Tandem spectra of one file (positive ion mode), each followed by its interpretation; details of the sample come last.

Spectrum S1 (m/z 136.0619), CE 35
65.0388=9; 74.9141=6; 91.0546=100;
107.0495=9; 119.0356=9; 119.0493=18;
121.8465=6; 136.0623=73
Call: The ion is C5H6N5+. The spectrum may be mixed. Retention 5.5 min.

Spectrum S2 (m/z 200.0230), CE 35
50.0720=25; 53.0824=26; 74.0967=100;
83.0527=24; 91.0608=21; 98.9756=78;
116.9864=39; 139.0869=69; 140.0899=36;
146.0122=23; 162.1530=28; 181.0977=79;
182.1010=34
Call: Reads as inorganic or metal-containing ion. This scan alone may not settle the call. (p = 0.78). Retention 5.5 min.

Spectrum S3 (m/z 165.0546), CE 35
68.9065=7; 76.0170=9; 77.0389=13 C6H5+ loss of C3H4O3;
91.0544=32 C7H7+ loss of C2H2O3; 93.9463=8; 95.0496=93 C6H7O+ loss of C3H2O2;
101.0089=57; 108.0267=7; 119.0194=100;
119.0497=45 C8H7O+ loss of CH2O2; 123.0446=86 C7H7O2+ loss of C2H2O; 124.0245=11;
142.0355=63; 148.0397=26
Call: The ion is C9H9O3+. (p = 1.00). Retention 5.6 min.

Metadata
Organism: Vibrio cholerae
Mass spectrometer: Thermo Fusion Orbitrap
Material: bacterial cells
Strain: N16961 background
Method: hilic pos
Title: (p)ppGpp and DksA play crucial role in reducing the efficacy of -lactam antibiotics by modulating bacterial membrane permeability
